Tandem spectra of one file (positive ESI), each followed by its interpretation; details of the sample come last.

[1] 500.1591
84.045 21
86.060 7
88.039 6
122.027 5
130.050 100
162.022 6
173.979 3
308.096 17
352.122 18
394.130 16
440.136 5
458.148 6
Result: C22H30NO10S+; most likely C22H29NO10S as [M+H]+. No structure assigned. (p = 0.87). tR 509 s.
Peaks: 84.045 C4H6NO+; 86.060 C4H8NO+; 88.039 C3H6NO2+; 122.027 C3H8NO2S+; 130.050 C5H8NO3+; 162.022 C5H8NO3S+; 308.096 C15H18NO4S+; 352.122 C17H22NO5S+; 394.130 C16H26O9S+•; 440.136 C20H26NO8S+ (loss of C2H4O2); 458.148 C20H28NO9S+ (loss of C2H2O)

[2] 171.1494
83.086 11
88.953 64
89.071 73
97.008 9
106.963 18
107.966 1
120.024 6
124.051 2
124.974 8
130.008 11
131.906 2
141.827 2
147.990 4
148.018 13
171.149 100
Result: Best ion formula, uncertain: C9H19N2O+. A better scan would help confirm this. tR 518 s.

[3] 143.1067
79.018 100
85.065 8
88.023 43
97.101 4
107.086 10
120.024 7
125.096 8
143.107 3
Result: C8H15O2+; most likely C8H14O2 as [M+H]+. No structure assigned. Much of the strong signal is not assigned to this ion. tR 517 s.

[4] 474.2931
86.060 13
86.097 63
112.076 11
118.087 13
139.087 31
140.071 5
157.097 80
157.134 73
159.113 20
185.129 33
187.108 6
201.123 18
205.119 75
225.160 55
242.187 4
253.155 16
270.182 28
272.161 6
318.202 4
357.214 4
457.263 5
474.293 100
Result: C21H40N5O7+; most likely C21H39N5O7 as [M+H]+. No structure assigned. (p = 0.83). tR 402 s.
Peaks: 86.060 C4H8NO+; 86.097 C5H12N+; 112.076 C6H10NO+; 118.087 C5H12NO2+; 139.087 C7H11N2O+; 140.071 C7H10NO2+; 157.097 C7H13N2O2+; 157.134 C8H17N2O+; 159.113 C7H15N2O2+; 185.129 C9H17N2O2+; 187.108 C8H15N2O3+; 201.123 C9H17N2O3+; 205.119 C8H17N2O4+; 225.160 C12H21N2O2+; 242.187 C12H24N3O2+; 253.155 C13H21N2O3+; 270.182 C13H24N3O3+; 272.161 C12H22N3O4+; 318.202 C14H28N3O5+; 357.214 C16H29N4O5+; 474.293 C21H40N5O7+ precursor

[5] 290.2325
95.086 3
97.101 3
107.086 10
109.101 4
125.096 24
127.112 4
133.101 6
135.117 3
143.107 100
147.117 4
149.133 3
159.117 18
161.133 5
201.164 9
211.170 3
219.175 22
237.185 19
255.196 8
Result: C15H32NO4+; most likely C15H28O4 as [M+NH4]+. No structure assigned. (p = 0.84). tR 517 s.
Peaks: 107.086 C8H11+; 125.096 C8H13O+; 133.101 C10H13+; 143.107 C8H15O2+; 159.117 C12H15+; 161.133 C12H17+; 201.164 C15H21+ (loss of H11NO4); 219.175 C15H23O+ (loss of H9NO3); 237.185 C15H25O2+ (loss of 2 H2O + NH3); 255.196 C15H27O3+ (loss of H2O + NH3)
Chance of each structure for C15H28O4 [M+NH4]+: 0.18 5-hydroxyepicyclonerodiol oxide, CC1C(C2(C)CCC(C(C)(C)O)O2)C(O)CC1(C)O; 0.82 not listed

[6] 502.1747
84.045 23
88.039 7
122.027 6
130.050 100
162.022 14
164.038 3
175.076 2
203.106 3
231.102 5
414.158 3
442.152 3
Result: C22H32NO10S+; most likely C22H31NO10S as [M+H]+. No structure assigned. (p = 0.81). tR 430 s.
Peaks: 84.045 C4H6NO+; 88.039 C3H6NO2+; 122.027 C3H8NO2S+; 130.050 C5H8NO3+; 162.022 C5H8NO3S+; 231.102 C14H15O3+
Chance of each structure for C22H31NO10S [M+H]+: 0.13 CC(=O)NC(CSC1C(C)C(=O)C(O)C2(CO)C1OC1C(OC(C)=O)CC2(C)C12CO2)C(=O)O (in silico); 0.04 CC(=O)NC(CSC1C(C)C(=O)C(OC(C)=O)C2(CO)C1OC1C(O)CC2(C)C12CO2)C(=O)O (in silico); 0.83 not listed

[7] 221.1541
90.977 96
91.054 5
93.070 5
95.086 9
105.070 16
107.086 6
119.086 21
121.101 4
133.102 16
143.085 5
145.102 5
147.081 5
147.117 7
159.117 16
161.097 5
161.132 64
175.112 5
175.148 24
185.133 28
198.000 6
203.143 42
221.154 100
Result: Composition C14H21O2+; not identified further. (p = 1.00). tR 448 s.
Peaks: 91.054 C7H7+; 93.070 C7H9+; 95.086 C7H11+; 105.070 C8H9+; 107.086 C8H11+; 119.086 C9H11+; 121.101 C9H13+; 133.102 C10H13+ (loss of C4H8O2); 143.085 C11H11+ (loss of C3H10O2); 145.102 C11H13+ (loss of C3H8O2); 147.081 C10H11O+ (loss of C4H10O); 147.117 C11H15+ (loss of C3H6O2); 159.117 C12H15+ (loss of C2H6O2); 161.097 C11H13O+ (loss of C3H8O); 161.132 C12H17+ (loss of C2H4O2); 175.112 C12H15O+ (loss of C2H6O); 175.148 C13H19+ (loss of CH2O2); 185.133 C14H17+ (loss of 2 H2O); 203.143 C14H19O+ (loss of H2O); 221.154 C14H21O2+ precursor

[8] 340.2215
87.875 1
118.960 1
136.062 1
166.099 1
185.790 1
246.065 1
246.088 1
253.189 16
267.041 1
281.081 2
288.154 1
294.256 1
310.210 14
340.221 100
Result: C15H31N3NaO4+; most likely C15H31N3O4 as [M+Na]+. No structure assigned. This ion alone may not settle the call. (p = 0.81). tR 441 s.
Peaks: 253.189 C12H26N2NaO2+ (loss of C3H5NO2); 310.210 C14H29N3NaO3+ (loss of CH2O); 340.221 C15H31N3NaO4+ precursor

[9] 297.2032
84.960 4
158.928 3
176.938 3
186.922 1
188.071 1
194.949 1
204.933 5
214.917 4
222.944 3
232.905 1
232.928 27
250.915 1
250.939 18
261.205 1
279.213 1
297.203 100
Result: Likely inorganic or metal-containing ion. (p = 0.80). tR 392 s.

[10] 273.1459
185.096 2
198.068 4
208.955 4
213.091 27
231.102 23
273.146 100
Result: Best ion formula, uncertain: C15H22NaO3+. This ion alone may not settle the call. tR 435 s.

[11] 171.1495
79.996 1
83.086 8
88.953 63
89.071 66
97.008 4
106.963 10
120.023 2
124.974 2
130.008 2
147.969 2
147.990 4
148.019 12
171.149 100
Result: C9H19N2O+; most likely C9H18N2O as [M+H]+. No structure assigned. tR 442 s.

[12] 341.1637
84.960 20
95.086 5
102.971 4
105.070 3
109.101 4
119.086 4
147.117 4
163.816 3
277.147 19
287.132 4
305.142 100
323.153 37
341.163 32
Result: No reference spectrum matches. Candidate ion formulas, none certain: C14H29O7S+ (80% of fragment height). If right, neutral C14H28O7S, [M+H]+. Under C14H29O7S+: fragments: 323.153 C14H27O6S+, 305.142 C14H25O5S+, 287.132 C14H23O4S+, 277.147 C13H25O4S+, 147.117 C11H15+, 119.086 C9H11+, 109.101 C8H13+, 95.086 C7H11+. Losses from the precursor: H2O to 323.153, 2 H2O to 305.142, CH2O2 + H2O to 277.147. tR 488 s.

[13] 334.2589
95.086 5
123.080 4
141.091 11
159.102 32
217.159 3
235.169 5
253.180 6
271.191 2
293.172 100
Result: Composition C17H36NO5+; not identified further. Much of the strong signal is not assigned to this ion. tR 435 s.

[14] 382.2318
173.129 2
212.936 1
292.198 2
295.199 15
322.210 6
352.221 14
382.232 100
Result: C17H33N3NaO5+; most likely C17H33N3O5 as [M+Na]+. No structure assigned. Class: Carboxylic acids and derivatives. (p = 0.87). tR 517 s.
Peaks: 173.129 C8H17N2O2+; 295.199 C14H28N2NaO3+ (loss of C3H5NO2); 322.210 C15H29N3NaO3+ (loss of C2H4O2); 352.221 C16H31N3NaO4+ (loss of CH2O); 382.232 C17H33N3NaO5+ precursor

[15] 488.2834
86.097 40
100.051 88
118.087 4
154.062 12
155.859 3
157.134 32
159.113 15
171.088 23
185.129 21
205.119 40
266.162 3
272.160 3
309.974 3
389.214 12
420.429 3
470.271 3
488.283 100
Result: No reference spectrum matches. No confident formula. Small ions: 159.113 C7H15N2O2+, 157.134 C8H17N2O+, 100.051 C3H6N3O+, 86.097 C5H12N+. Commonly read as 86.097 (leucine or isoleucine immonium), though other structures fit. tR 404 s.

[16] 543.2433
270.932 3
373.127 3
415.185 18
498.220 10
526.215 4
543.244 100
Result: Best ion formula, uncertain: C25H36N4NaO8+. (p = 0.81). tR 458 s.
Peaks: 415.185 C20H28N2NaO6+; 498.220 C24H33N3NaO7+ (loss of CH3NO); 526.215 C25H33N3NaO8+ (loss of NH3); 543.244 C25H36N4NaO8+ precursor
Chance of each structure for C25H36N4O8 [M+Na]+: 0.25 Fusaristatin F, C=C1NC(=O)C(C)C(CCC(C)C(=O)C=CC(C)=O)OC(=O)C(CCC(N)=O)NC(=O)C(C)CNC1=O; 0.75 not listed

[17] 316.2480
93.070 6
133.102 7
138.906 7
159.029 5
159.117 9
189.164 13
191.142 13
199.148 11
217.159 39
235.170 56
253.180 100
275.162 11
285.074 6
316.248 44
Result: C17H34NO4+; most likely C17H30O4 as [M+NH4]+. No structure assigned. (p = 0.75). tR 434 s.
Peaks: 93.070 C7H9+; 133.102 C10H13+; 159.117 C12H15+; 189.164 C14H21+; 199.148 C15H19+; 217.159 C15H21O+ (loss of C2H13NO3); 235.170 C15H23O2+ (loss of C2H11NO2); 253.180 C15H25O3+ (loss of C2H9NO); 316.248 C17H34NO4+ precursor

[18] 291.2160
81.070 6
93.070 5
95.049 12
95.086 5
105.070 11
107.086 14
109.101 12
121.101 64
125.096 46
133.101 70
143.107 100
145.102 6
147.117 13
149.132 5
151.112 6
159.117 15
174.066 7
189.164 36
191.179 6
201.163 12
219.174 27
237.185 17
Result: C15H31O5+; most likely C15H30O5 as [M+H]+. No structure assigned. Class: Prenol lipids. (p = 0.82). tR 404 s.
Peaks: 81.070 C6H9+; 93.070 C7H9+; 95.049 C6H7O+; 95.086 C7H11+; 105.070 C8H9+; 107.086 C8H11+; 109.101 C8H13+; 121.101 C9H13+; 125.096 C8H13O+; 133.101 C10H13+; 143.107 C8H15O2+; 145.102 C11H13+; 147.117 C11H15+; 149.132 C11H17+; 151.112 C10H15O+; 159.117 C12H15+; 189.164 C14H21+; 191.179 C14H23+; 201.163 C15H21+ (loss of H10O5); 219.174 C15H23O+ (loss of H8O4); 237.185 C15H25O2+ (loss of 3 H2O)

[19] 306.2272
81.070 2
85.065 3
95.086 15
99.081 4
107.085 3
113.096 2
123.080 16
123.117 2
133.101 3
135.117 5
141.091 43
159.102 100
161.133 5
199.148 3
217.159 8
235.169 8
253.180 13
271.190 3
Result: Best ion formula, uncertain: C15H32NO5+. This ion alone may not settle the call. (p = 0.56). tR 433 s.
Peaks: 95.086 C7H11+; 99.081 C6H11O+; 123.080 C8H11O+; 135.117 C10H15+; 141.091 C8H13O2+; 159.102 C8H15O3+; 161.133 C12H17+; 217.159 C15H21O+ (loss of H11NO4); 235.169 C15H23O2+ (loss of H9NO3); 253.180 C15H25O3+ (loss of 2 H2O + NH3)

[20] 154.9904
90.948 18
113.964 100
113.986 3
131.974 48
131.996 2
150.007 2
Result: Likely inorganic or metal-containing ion. (p = 0.80). tR 426 s.

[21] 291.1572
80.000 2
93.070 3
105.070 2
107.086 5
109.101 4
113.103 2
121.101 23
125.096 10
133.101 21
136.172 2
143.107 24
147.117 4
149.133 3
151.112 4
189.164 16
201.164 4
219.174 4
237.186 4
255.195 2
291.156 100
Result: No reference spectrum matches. Candidate ion formulas, none certain: C15H24NaO4+ (83% of fragment height). Small ions: 151.112 C10H15O+, 149.133 C11H17+, 147.117 C11H15+, 143.107 C8H15O2+, 133.101 C10H13+, 125.096 C8H13O+, 121.101 C9H13+, 109.101 C8H13+, 107.086 C8H11+, 105.070 C8H9+, 93.070 C7H9+. tR 410 s.

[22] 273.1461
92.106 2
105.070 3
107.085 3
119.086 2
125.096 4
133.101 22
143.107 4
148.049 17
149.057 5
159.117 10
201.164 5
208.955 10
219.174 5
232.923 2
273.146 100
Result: Best ion formula, uncertain: C15H22NaO3+. This ion alone may not settle the call. (p = 0.78). tR 477 s.
Peaks: 105.070 C8H9+; 107.085 C8H11+; 119.086 C9H11+; 125.096 C8H13O+; 133.101 C10H13+; 143.107 C8H15O2+; 149.057 C7H10NaO2+; 159.117 C12H15+; 273.146 C15H22NaO3+ precursor

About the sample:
Sample origin: Fusarium culmorum
Instrument: Q-Exactive
Study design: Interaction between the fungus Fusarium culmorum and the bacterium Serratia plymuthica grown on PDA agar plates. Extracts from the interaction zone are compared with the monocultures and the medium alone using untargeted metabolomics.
Preparation in this study: Extracts from PDA agar plates; untargeted LC-MS/MS on a Q-Exactive.
Sample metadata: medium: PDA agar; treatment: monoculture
Study: Fusarium - Serratia Interaction
Tags: Fusarium, Serratia, Microbial Interaction, Non-targted Metabolomics
